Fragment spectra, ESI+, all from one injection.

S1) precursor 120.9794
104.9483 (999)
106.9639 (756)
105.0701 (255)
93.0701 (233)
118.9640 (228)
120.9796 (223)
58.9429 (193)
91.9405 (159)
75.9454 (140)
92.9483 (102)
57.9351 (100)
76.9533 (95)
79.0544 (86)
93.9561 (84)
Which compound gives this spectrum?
Likely inorganic or metal-containing ion. (p = 0.80). Elutes at 19.0 min.

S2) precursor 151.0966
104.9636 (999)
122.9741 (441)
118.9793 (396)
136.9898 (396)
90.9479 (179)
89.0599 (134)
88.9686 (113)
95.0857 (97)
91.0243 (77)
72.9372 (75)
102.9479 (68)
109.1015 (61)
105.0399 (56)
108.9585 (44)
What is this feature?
C6H15O4+; most likely C6H14O4 as [M+H]+. No structure assigned. Some main peaks are unassigned, so the spectrum may be mixed. Elutes at 18.8 min.

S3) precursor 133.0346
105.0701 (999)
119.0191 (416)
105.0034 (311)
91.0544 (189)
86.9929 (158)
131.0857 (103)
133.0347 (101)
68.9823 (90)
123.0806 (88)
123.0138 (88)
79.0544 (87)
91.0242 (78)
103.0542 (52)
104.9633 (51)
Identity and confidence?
Probably not a sample metabolite as such: magnesium adduct ion, MgC3H9O4+. (p = 0.83). Elutes at 19.0 min.

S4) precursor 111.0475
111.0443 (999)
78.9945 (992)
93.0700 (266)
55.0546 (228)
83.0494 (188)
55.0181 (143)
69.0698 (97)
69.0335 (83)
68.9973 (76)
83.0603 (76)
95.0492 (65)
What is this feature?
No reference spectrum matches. No formula scored well. Elutes at 19.0 min.

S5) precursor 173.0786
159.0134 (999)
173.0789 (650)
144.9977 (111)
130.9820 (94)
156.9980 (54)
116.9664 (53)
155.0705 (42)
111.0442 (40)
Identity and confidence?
Best ion formula, uncertain: C6H14NaO4+. This ion alone may not settle the call. Some main peaks are unassigned, so the spectrum may be mixed. Elutes at 18.7 min.

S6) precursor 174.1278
174.1280 (999) C12H16N+ (precursor)
132.0810 (118) C9H10N+ loss of C3H6
160.0126 (111)
118.0652 (23) C8H8N+ loss of C4H8
159.1046 (21) C11H13N+•
159.0132 (16)
145.0889 (14) C10H11N+•
157.9980 (12)
145.9975 (11)
131.9818 (10)
131.0859 (7) C10H11+ loss of C2H5N
117.9663 (6)
145.9466 (6)
109.0209 (6)
What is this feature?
C12H16N+; most likely C12H15N as [M+H]+. No structure assigned. A better scan would help confirm this. (p = 0.70). Elutes at 19.0 min.
Structure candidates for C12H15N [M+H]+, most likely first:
  2,2,4-Trimethyl-1,2-dihydroquinoline, CC1=CC(C)(C)Nc2ccccc21 0.20
  other 0.80

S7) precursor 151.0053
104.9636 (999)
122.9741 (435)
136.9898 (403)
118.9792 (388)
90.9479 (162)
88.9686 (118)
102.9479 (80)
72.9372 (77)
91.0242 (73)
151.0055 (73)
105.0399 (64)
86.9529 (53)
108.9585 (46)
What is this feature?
Probably not a sample metabolite as such: iron adduct ion, FeC3H11O3+. (p = 0.97). Elutes at 19.0 min.

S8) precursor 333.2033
143.0317 (999) C4H8NaO4+
135.1170 (504) C10H15+
107.0857 (142) C8H11+
121.1014 (113) C9H13+
93.0701 (86) C7H9+
83.0857 (51) C6H11+
333.2051 (48) C18H30NaO4+ (precursor)
149.1327 (48) C11H17+
What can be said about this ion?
Best ion formula, uncertain: C18H30NaO4+. This ion alone may not settle the call. (p = 0.73). Elutes at 18.8 min.

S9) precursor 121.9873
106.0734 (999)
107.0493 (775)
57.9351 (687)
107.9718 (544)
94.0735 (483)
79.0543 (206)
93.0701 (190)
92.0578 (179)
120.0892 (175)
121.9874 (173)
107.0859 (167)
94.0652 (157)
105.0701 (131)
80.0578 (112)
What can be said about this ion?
Likely inorganic or metal-containing ion. A better scan would help confirm this. (p = 0.78). Elutes at 18.6 min.

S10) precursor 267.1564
267.1571 (999) C13H24NaO4+ (precursor)
135.1170 (271) C10H15+
95.0858 (99) C7H11+
121.1014 (93) C9H13+
107.0859 (91) C8H11+
57.0701 (75) C4H9+
69.0701 (75) C5H9+
209.1904 (64)
191.1797 (63)
83.0857 (61) C6H11+
109.1015 (59) C8H13+
149.1328 (48) C11H17+
225.1641 (48)
211.1333 (48) C12H19O3+ loss of CH5NaO
What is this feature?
Best ion formula, uncertain: C13H24NaO4+. This ion alone may not settle the call. (p = 0.68). Elutes at 18.9 min.

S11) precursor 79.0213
79.0212 (999) C2H7OS+ (precursor)
63.9979 (661)
61.0108 (224) C2H5S+ loss of H2O
62.0187 (53)
Which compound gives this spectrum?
Dimethyl sulfoxide, C[S+](C)[O-]; C2H6OS, [M+H]+. No standard was run. (p = 0.90). Elutes at 19.1 min.
Structure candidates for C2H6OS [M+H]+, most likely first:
  Dimethyl sulfoxide, C[S+](C)[O-] 0.90
  other 0.10

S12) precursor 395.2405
395.2406 (999) C20H36NaO6+ (precursor)
187.0579 (616) C6H12NaO5+
185.0423 (466) C6H10NaO5+
377.2301 (66) C20H34NaO5+ loss of H2O
319.2244 (40) C18H32NaO3+ loss of C2H4O3
Best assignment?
Best ion formula, uncertain: C20H36NaO6+. (p = 0.66). Elutes at 18.8 min.

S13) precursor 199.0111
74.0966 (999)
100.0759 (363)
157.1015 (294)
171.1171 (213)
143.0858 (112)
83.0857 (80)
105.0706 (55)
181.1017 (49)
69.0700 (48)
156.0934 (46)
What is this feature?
Probably not a sample metabolite as such: nickel adduct ion, NiC4H13O5+. A better scan would help confirm this. (p = 0.72). Elutes at 19.0 min.

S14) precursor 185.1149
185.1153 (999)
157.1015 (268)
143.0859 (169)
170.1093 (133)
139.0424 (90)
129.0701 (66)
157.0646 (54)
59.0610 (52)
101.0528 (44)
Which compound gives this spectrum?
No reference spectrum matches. No formula scored well. Elutes at 19.0 min.

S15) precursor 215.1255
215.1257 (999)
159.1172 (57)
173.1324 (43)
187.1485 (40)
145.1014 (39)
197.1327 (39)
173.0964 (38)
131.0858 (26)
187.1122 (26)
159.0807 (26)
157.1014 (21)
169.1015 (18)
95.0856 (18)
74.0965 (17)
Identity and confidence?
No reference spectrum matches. No formula scored well. Small ions: 74.0965 C4H12N+. Elutes at 18.5 min.

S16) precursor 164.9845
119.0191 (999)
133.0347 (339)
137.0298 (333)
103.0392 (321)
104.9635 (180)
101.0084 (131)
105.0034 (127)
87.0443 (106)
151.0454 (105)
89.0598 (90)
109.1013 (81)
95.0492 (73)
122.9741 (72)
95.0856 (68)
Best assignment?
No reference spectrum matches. No formula scored well. Losses from the precursor: C2H4O2 to 104.9635. Elutes at 18.9 min.

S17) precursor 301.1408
301.1416 (999) C16H22NaO4+ (precursor)
189.0162 (656) C8H6NaO4+
109.1014 (364) C8H13+
131.0857 (332) C10H11+
283.2058 (309)
283.1689 (300)
255.2110 (283)
95.0857 (270) C7H11+
171.0057 (254)
123.1171 (246) C9H15+
213.1643 (227)
62.9820 (213)
287.1644 (211)
133.1014 (208) C10H13+
Identity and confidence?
[M+Na]+ of C16H22O4; best candidate, uncertain: MEHP, CCCCC(CC)COC(=O)c1ccccc1C(=O)O. (p = 0.63). Elutes at 19.0 min.
Structure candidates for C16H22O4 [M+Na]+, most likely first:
  MEHP, CCCCC(CC)COC(=O)c1ccccc1C(=O)O 0.63
  Octyl hydrogen phthalate, CCCCCCCCOC(=O)c1ccccc1C(=O)O 0.08
  other 0.29

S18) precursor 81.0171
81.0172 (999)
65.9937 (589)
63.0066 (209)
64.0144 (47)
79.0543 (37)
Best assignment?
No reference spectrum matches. No formula scored well. Losses from the precursor: H2O to 63.0066. Elutes at 18.5 min.

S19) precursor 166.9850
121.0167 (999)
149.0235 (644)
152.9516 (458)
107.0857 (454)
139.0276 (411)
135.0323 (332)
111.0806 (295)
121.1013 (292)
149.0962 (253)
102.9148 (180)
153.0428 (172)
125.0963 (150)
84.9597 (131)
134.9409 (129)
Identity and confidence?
Likely inorganic or metal-containing ion. A better scan would help confirm this. (p = 0.78). Elutes at 19.0 min.

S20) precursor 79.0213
79.0213 (999) C2H7OS+ (precursor)
63.9979 (654)
61.0109 (224) C2H5S+ loss of H2O
62.0187 (56)
Best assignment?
Dimethyl sulfoxide, C[S+](C)[O-]; C2H6OS, [M+H]+. No standard was run. (p = 0.90). Elutes at 18.9 min.
Structure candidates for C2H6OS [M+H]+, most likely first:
  Dimethyl sulfoxide, C[S+](C)[O-] 0.90
  other 0.10

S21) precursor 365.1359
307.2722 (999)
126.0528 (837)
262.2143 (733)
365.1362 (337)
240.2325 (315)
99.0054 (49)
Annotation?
Best ion formula, uncertain: C20H22NaO5+. This ion alone may not settle the call. Some main peaks are unassigned, so the spectrum may be mixed. Elutes at 19.0 min.

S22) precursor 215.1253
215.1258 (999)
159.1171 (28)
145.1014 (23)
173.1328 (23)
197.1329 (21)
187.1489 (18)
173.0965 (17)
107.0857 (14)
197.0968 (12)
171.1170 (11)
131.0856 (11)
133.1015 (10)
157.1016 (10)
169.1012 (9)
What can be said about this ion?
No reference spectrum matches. No formula scored well. Elutes at 19.1 min.

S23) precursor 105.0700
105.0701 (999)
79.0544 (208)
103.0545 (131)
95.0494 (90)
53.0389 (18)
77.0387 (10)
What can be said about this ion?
Ion formula C8H9+; adduct and structure open. Elutes at 18.8 min.

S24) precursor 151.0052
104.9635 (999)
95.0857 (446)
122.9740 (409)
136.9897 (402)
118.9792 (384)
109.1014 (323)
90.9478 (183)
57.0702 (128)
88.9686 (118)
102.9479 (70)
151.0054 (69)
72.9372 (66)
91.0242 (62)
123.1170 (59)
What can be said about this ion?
Likely inorganic or metal-containing ion. (p = 0.80). Elutes at 18.6 min.

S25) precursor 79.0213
79.0213 (999) C2H7OS+ (precursor)
63.9979 (657)
61.0109 (225) C2H5S+ loss of H2O
62.0187 (57)
Best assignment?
Dimethyl sulfoxide, C[S+](C)[O-]; C2H6OS, [M+H]+. No standard was run. (p = 0.90). Elutes at 18.7 min.
Structure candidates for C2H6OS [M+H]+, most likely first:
  Dimethyl sulfoxide, C[S+](C)[O-] 0.90
  other 0.10

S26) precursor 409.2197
143.0316 (999) C4H8NaO4+
135.1169 (133) C10H15+
333.2036 (102) C18H30NaO4+ loss of C2H4O3
What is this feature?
C20H34NaO7+; most likely C20H34O7 as [M+Na]+. No structure assigned. (p = 0.82). Elutes at 18.7 min.

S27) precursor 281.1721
281.1728 (999) C14H26NaO4+ (precursor)
267.1014 (135)
249.0914 (76)
171.0631 (76) C6H12NaO4+
95.0858 (67) C7H11+
83.0857 (61) C6H11+
263.1793 (59)
171.1175 (50) C13H15+
81.0701 (45) C6H9+
109.1015 (45) C8H13+
263.1434 (45)
133.1018 (41) C10H13+
107.0856 (39) C8H11+
119.0859 (36) C9H11+
Which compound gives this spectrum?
C14H26NaO4+; most likely C14H26O4 as [M+Na]+. No structure assigned. This ion alone may not settle the call. (p = 0.88). Elutes at 19.0 min.

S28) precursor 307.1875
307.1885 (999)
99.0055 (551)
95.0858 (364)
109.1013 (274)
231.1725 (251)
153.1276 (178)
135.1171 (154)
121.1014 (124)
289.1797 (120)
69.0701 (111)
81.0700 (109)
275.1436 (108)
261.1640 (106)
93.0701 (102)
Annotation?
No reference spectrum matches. No formula scored well. Small ions: 153.1276 C10H17O+, 135.1171 C10H15+, 121.1014 C9H13+, 109.1013 C8H13+, 95.0858 C7H11+, 93.0701 C7H9+, 81.0700 C6H9+, 69.0701 C5H9+. Elutes at 18.6 min.

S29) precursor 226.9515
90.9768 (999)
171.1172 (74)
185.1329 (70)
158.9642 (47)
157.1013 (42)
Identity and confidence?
Probably not a sample metabolite as such: salt cluster ion, C3H3O6Na4+. A better scan would help confirm this. (p = 0.93). Elutes at 18.9 min.

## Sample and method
Instrument: Q Exactive HF
Preparation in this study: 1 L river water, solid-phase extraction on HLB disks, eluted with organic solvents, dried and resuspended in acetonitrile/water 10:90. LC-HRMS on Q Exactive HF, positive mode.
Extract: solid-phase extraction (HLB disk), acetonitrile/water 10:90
Material: river surface water
Method: LC-HRMS Q Exactive HF, positive mode
Setting: river, Luxembourg monitoring
Study: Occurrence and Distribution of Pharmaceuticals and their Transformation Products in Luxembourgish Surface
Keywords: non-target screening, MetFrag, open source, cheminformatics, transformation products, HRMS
